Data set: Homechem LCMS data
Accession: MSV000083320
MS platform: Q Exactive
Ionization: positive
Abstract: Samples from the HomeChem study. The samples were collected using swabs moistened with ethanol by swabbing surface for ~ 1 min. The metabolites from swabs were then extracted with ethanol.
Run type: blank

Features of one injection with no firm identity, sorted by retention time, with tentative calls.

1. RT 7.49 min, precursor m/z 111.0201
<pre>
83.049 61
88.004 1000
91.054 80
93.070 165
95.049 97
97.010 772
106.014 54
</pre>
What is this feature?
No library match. No confident formula.

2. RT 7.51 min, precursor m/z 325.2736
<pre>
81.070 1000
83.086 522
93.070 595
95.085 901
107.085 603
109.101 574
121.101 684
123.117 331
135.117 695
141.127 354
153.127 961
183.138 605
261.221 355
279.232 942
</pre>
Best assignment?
Ion C20H37O3+, likely [M+H]+ of C20H36O3; structure open. Likely class: Fatty Acyls.
Fragment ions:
  279.232 = C18H31O2+
  261.221 = C18H29O+
  183.138 = C11H19O2+
  153.127 = C10H17O+
  141.127 = C9H17O+
  135.117 = C10H15+
  123.117 = C9H15+
  109.101 = C8H13+
  107.085 = C8H11+
  95.085 = C7H11+
  93.070 = C7H9+
  83.086 = C6H11+
  81.070 = C6H9+

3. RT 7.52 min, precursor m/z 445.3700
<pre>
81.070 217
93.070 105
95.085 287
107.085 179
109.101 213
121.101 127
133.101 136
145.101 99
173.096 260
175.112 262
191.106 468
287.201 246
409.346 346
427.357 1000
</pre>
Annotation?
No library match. No confident formula. By mass alone: 145.101 C11H13+, 109.101 C8H13+, 107.085 C8H11+, 95.085 C7H11+, 93.070 C7H9+, 81.070 C6H9+.

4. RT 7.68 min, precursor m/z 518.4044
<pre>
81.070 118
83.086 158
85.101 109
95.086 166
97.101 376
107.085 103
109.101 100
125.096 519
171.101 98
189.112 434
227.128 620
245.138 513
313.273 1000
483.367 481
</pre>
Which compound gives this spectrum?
Ion formula probably C28H56NO7+.
Fragment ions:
  483.367 = C28H51O6+
  313.273 = C19H37O3+
  245.138 = C12H21O5+
  227.128 = C12H19O4+
  189.112 = C9H17O4+
  171.101 = C9H15O3+
  109.101 = C8H13+
  107.085 = C8H11+
  97.101 = C7H13+
  95.086 = C7H11+
  85.101 = C6H13+
  83.086 = C6H11+
  81.070 = C6H9+

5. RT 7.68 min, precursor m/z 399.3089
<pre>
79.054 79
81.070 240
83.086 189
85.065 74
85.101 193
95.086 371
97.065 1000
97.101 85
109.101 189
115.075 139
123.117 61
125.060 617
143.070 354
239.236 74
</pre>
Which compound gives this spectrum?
Ion formula probably C23H43O5+.
Fragment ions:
  239.236 = C16H31O+
  143.070 = C7H11O3+
  125.060 = C7H9O2+
  123.117 = C9H15+
  115.075 = C6H11O2+
  109.101 = C8H13+
  97.101 = C7H13+
  97.065 = C6H9O+
  95.086 = C7H11+
  85.101 = C6H13+
  85.065 = C5H9O+
  83.086 = C6H11+
  81.070 = C6H9+
  79.054 = C6H7+

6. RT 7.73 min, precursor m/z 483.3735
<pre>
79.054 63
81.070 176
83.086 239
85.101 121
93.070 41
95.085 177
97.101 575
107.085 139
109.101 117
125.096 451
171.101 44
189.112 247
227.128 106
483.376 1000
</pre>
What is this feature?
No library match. No confident formula. By mass alone: 171.101 C9H15O3+, 109.101 C8H13+, 107.085 C8H11+, 97.101 C7H13+, 95.085 C7H11+, 93.070 C7H9+, 85.101 C6H13+, 83.086 C6H11+, 81.070 C6H9+, 79.054 C6H7+.

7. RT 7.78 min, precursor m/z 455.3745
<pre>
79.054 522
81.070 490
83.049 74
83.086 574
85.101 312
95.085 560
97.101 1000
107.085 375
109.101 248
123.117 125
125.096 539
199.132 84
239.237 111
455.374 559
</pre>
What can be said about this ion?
Ion formula probably C27H51O5+. This ion alone may not settle the call.
Fragment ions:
  455.374 = C27H51O5+ (precursor)
  239.237 = C16H31O+
  199.132 = C11H19O3+
  123.117 = C9H15+
  109.101 = C8H13+
  107.085 = C8H11+
  97.101 = C7H13+
  95.085 = C7H11+
  85.101 = C6H13+
  83.086 = C6H11+
  83.049 = C5H7O+
  81.070 = C6H9+
  79.054 = C6H7+

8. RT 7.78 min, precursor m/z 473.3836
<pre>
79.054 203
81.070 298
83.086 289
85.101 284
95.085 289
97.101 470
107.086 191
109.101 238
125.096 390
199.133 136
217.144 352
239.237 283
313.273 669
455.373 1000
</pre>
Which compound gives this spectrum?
Ion formula probably C27H53O6+.
Fragment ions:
  455.373 = C27H51O5+
  313.273 = C19H37O3+
  239.237 = C16H31O+
  217.144 = C11H21O4+
  199.133 = C11H19O3+
  109.101 = C8H13+
  107.086 = C8H11+
  97.101 = C7H13+
  95.085 = C7H11+
  85.101 = C6H13+
  83.086 = C6H11+
  81.070 = C6H9+
  79.054 = C6H7+

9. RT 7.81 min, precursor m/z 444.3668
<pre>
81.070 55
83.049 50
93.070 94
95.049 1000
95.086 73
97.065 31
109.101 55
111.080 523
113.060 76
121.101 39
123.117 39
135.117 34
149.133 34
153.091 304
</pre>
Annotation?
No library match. Formula candidates: C25H50NO5+ (95% of fragment height). By mass alone: 113.060 C6H9O2+, 111.080 C7H11O+, 109.101 C8H13+, 95.086 C7H11+, 95.049 C6H7O+, 93.070 C7H9+, 83.049 C5H7O+, 81.070 C6H9+.

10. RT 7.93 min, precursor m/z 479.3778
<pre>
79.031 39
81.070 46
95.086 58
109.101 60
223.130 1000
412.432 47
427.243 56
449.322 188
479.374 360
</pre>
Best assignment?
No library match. No confident formula. By mass alone: 109.101 C8H13+, 95.086 C7H11+.

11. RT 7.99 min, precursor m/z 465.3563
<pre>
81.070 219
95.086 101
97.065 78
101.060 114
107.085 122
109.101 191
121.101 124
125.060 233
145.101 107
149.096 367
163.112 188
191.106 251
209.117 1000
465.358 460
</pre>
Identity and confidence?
Ion formula probably C28H49O5+. A better scan would help confirm this.
Fragment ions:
  465.358 = C28H49O5+ (precursor)
  209.117 = C12H17O3+
  191.106 = C12H15O2+
  163.112 = C11H15O+
  149.096 = C10H13O+
  145.101 = C11H13+
  125.060 = C7H9O2+
  109.101 = C8H13+
  107.085 = C8H11+
  101.060 = C5H9O2+
  97.065 = C6H9O+
  95.086 = C7H11+
  81.070 = C6H9+

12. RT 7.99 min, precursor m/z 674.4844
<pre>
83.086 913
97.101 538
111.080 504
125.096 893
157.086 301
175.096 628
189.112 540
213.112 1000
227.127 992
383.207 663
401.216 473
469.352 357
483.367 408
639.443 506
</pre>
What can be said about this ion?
Ion formula probably C36H68NO10+.
Fragment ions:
  483.367 = C28H51O6+
  469.352 = C27H49O6+
  401.216 = C20H33O8+
  227.127 = C12H19O4+
  213.112 = C11H17O4+
  189.112 = C9H17O4+
  175.096 = C8H15O4+
  157.086 = C8H13O3+
  111.080 = C7H11O+
  97.101 = C7H13+
  83.086 = C6H11+

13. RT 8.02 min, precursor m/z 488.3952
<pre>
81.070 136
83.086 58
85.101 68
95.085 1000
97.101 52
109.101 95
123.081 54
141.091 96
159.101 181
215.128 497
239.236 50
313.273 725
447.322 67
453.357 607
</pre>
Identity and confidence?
Ion formula probably C27H54NO6+.
Fragment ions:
  453.357 = C27H49O5+
  313.273 = C19H37O3+
  239.236 = C16H31O+
  215.128 = C11H19O4+
  159.101 = C8H15O3+
  141.091 = C8H13O2+
  109.101 = C8H13+
  97.101 = C7H13+
  95.085 = C7H11+
  85.101 = C6H13+
  83.086 = C6H11+
  81.070 = C6H9+

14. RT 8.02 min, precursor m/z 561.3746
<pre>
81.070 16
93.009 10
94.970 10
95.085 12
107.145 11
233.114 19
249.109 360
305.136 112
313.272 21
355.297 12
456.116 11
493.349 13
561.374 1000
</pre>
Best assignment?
Ion formula probably C31H54NaO7+.
Fragment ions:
  561.374 = C31H54NaO7+ (precursor)
  313.272 = C19H37O3+
  305.136 = C15H22NaO5+
  249.109 = C12H18NaO4+
  233.114 = C12H18NaO3+
  81.070 = C6H9+

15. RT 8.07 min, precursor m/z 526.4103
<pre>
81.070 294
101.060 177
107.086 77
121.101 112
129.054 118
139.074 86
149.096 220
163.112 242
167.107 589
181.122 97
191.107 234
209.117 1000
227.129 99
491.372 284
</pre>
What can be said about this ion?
Ion C30H56NO6+, likely [M+NH4]+ of C30H52O6; structure open.
Fragment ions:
  491.372 = C30H51O5+
  227.129 = C12H19O4+
  209.117 = C12H17O3+
  191.107 = C12H15O2+
  181.122 = C11H17O2+
  167.107 = C10H15O2+
  163.112 = C11H15O+
  149.096 = C10H13O+
  139.074 = C8H11O2+
  129.054 = C6H9O3+
  107.086 = C8H11+
  101.060 = C5H9O2+
  81.070 = C6H9+

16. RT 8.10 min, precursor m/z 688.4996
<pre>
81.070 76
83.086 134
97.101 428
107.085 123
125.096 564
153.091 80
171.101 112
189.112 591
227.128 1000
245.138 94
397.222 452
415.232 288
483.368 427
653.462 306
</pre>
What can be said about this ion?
Ion formula probably C37H70NO10+.
Fragment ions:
  653.462 = C37H65O9+
  483.368 = C28H51O6+
  415.232 = C21H35O8+
  245.138 = C12H21O5+
  227.128 = C12H19O4+
  189.112 = C9H17O4+
  171.101 = C9H15O3+
  153.091 = C9H13O2+
  107.085 = C8H11+
  97.101 = C7H13+
  83.086 = C6H11+
  81.070 = C6H9+

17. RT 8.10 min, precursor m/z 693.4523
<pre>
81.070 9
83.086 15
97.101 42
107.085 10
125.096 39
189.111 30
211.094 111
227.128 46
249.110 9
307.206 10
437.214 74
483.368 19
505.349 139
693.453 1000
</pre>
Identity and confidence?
Ion formula probably C37H66NaO10+.
Fragment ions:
  693.453 = C37H66NaO10+ (precursor)
  505.349 = C28H50NaO6+
  483.368 = C28H51O6+
  437.214 = C21H34NaO8+
  307.206 = C22H27O+
  249.110 = C12H18NaO4+
  227.128 = C12H19O4+
  211.094 = C9H16NaO4+
  189.111 = C9H17O4+
  107.085 = C8H11+
  97.101 = C7H13+
  83.086 = C6H11+
  81.070 = C6H9+

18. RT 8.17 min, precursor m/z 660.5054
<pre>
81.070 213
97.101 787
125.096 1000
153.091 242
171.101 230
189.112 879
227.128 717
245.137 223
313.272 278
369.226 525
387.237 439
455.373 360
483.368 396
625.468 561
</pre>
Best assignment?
Ion formula probably C36H70NO9+.
Fragment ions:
  625.468 = C36H65O8+
  483.368 = C28H51O6+
  455.373 = C27H51O5+
  387.237 = C20H35O7+
  245.137 = C12H21O5+
  227.128 = C12H19O4+
  189.112 = C9H17O4+
  171.101 = C9H15O3+
  153.091 = C9H13O2+
  97.101 = C7H13+
  81.070 = C6H9+

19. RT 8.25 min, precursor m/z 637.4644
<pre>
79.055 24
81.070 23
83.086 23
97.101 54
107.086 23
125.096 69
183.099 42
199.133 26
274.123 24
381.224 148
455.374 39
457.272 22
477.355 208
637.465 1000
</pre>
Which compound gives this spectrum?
Ion formula probably C35H66NaO8+.
Fragment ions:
  637.465 = C35H66NaO8+ (precursor)
  477.355 = C27H50NaO5+
  455.374 = C27H51O5+
  381.224 = C19H34NaO6+
  199.133 = C11H19O3+
  183.099 = C8H16NaO3+
  107.086 = C8H11+
  97.101 = C7H13+
  83.086 = C6H11+
  81.070 = C6H9+
  79.055 = C6H7+

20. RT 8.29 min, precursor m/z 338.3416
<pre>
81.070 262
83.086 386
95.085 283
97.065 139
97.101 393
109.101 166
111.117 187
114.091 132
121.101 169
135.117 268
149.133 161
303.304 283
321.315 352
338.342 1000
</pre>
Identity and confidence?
Ion C22H44NO+, likely [M+H]+ of C22H43NO; structure open. Likely class: Fatty Acyls.
Fragment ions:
  338.342 = C22H44NO+ (precursor)
  321.315 = C22H41O+
  303.304 = C22H39+
  149.133 = C11H17+
  135.117 = C10H15+
  114.091 = C6H12NO+
  111.117 = C8H15+
  109.101 = C8H13+
  97.101 = C7H13+
  97.065 = C6H9O+
  95.085 = C7H11+
  83.086 = C6H11+
  81.070 = C6H9+

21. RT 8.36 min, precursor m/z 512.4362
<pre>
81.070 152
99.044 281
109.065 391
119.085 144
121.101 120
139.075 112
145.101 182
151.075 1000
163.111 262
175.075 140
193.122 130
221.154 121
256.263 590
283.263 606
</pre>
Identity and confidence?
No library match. No confident formula. By mass alone: 163.111 C11H15O+, 145.101 C11H13+, 119.085 C9H11+, 109.065 C7H9O+, 99.044 C5H7O2+, 81.070 C6H9+.

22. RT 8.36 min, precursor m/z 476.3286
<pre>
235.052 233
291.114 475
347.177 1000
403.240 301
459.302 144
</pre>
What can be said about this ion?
Tentatively bis(2,4-ditert-butylphenyl) hydrogen phosphite, CC(C)(C)c1ccc(OP(O)Oc2ccc(C(C)(C)C)cc2C(C)(C)C)c(C(C)(C)C)c1 (C28H43O3P, [M+NH4]+). Likely class: Benzene and substituted derivatives.
Fragment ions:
  459.302 = C28H44O3P+
  403.240 = C24H36O3P+
  347.177 = C20H28O3P+
  291.114 = C16H20O3P+
  235.052 = C12H12O3P+
Possible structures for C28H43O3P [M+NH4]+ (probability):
  0.57 bis(2,4-ditert-butylphenyl) hydrogen phosphite, CC(C)(C)c1ccc(OP(O)Oc2ccc(C(C)(C)C)cc2C(C)(C)C)c(C(C)(C)C)c1
  0.43 none of these

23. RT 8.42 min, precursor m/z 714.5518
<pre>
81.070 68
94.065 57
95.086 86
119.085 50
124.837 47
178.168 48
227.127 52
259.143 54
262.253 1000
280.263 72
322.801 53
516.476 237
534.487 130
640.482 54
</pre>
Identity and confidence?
A weak lead: HexCer 34:2;O3, C40H75NO9, [M+H]+.
Fragment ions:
  534.487 = C34H64NO3+
  516.476 = C34H62NO2+
  280.263 = C18H34NO+
  262.253 = C18H32N+
  227.127 = C12H19O4+
  119.085 = C9H11+
  95.086 = C7H11+
  94.065 = C6H8N+
  81.070 = C6H9+

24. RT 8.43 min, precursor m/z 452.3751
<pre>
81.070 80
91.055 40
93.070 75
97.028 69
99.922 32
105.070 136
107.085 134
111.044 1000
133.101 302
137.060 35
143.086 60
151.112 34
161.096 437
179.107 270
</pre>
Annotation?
Ion formula probably C27H50NO4+.
Fragment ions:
  179.107 = C11H15O2+
  161.096 = C11H13O+
  143.086 = C11H11+
  111.044 = C6H7O2+
  107.085 = C8H11+
  105.070 = C8H9+
  97.028 = C5H5O2+
  93.070 = C7H9+
  81.070 = C6H9+

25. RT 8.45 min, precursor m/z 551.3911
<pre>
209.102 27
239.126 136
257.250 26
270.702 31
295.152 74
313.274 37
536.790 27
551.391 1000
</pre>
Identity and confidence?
Ion formula probably C30H56NaO7+.
Fragment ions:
  551.391 = C30H56NaO7+ (precursor)
  313.274 = C19H37O3+
  295.152 = C14H24NaO5+
  239.126 = C11H20NaO4+
  209.102 = C8H17O6+

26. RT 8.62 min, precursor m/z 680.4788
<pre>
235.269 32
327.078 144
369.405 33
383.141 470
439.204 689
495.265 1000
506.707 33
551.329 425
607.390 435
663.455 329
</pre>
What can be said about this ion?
Likely Tris(2,4-di-tert-butylphenyl)phosphate, CC(C)(C)c1ccc(OP(=O)(Oc2ccc(C(C)(C)C)cc2C(C)(C)C)Oc2ccc(C(C)(C)C)cc2C(C)(C)C)c(C(C)(C)C)c1 (C42H63O4P, [M+NH4]+). Likely class: Organic phosphoric acids and derivatives.
Fragment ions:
  663.455 = C42H64O4P+
  607.390 = C38H56O4P+
  551.329 = C34H48O4P+
  495.265 = C30H40O4P+
  439.204 = C26H32O4P+
  383.141 = C22H24O4P+
  327.078 = C18H16O4P+
Possible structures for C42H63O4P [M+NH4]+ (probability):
  0.84 Tris(2,4-di-tert-butylphenyl)phosphate, CC(C)(C)c1ccc(OP(=O)(Oc2ccc(C(C)(C)C)cc2C(C)(C)C)Oc2ccc(C(C)(C)C)cc2C(C)(C)C)c(C(C)(C)C)c1
  0.16 none of these

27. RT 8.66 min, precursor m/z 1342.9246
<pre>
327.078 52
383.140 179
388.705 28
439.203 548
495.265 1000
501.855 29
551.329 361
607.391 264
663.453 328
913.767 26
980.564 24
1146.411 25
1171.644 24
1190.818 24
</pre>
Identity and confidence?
Tentatively Tris(2,4-di-tert-butylphenyl)phosphate, CC(C)(C)c1ccc(OP(=O)(Oc2ccc(C(C)(C)C)cc2C(C)(C)C)Oc2ccc(C(C)(C)C)cc2C(C)(C)C)c(C(C)(C)C)c1 (C42H63O4P, [2M+NH4]+). This ion alone may not settle the call.
Fragment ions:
  495.265 = C30H40O4P+
  439.203 = C26H32O4P+
  383.140 = C22H24O4P+
  327.078 = C18H16O4P+

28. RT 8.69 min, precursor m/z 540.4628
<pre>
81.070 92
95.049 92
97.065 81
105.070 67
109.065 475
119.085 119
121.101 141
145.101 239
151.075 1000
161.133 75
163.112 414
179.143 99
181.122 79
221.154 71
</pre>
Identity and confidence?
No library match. Formula candidates: C32H62NO5+ (100% of fragment height). If right, neutral C32H58O5, [M+NH4]+. Under C32H62NO5+: assigned ions: 221.154 C14H21O2+, 181.122 C11H17O2+, 179.143 C12H19O+, 163.112 C11H15O+, 161.133 C12H17+, 151.075 C9H11O2+, 145.101 C11H13+, 119.085 C9H11+, 109.065 C7H9O+, 105.070 C8H9+, 97.065 C6H9O+, 95.049 C6H7O+, 81.070 C6H9+.

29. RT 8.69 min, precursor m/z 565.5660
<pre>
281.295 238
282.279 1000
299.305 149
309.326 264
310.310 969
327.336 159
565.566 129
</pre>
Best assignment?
Likely N-[2-(hexadecanoylamino)ethyl]octadecanamide, CCCCCCCCCCCCCCCCCC(=O)NCCNC(=O)CCCCCCCCCCCCCCC or a close isomer (C36H72N2O2, [M+H]+). Likely class: Fatty Acyls.
Fragment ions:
  565.566 = C36H73N2O2+ (precursor)
  327.336 = C20H43N2O+
  310.310 = C20H40NO+
  309.326 = C20H41N2+
  299.305 = C18H39N2O+
  282.279 = C18H36NO+
  281.295 = C18H37N2+
Possible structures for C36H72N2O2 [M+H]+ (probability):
  0.73 N-[2-(hexadecanoylamino)ethyl]octadecanamide, CCCCCCCCCCCCCCCCCC(=O)NCCNC(=O)CCCCCCCCCCCCCCC
  0.27 none of these
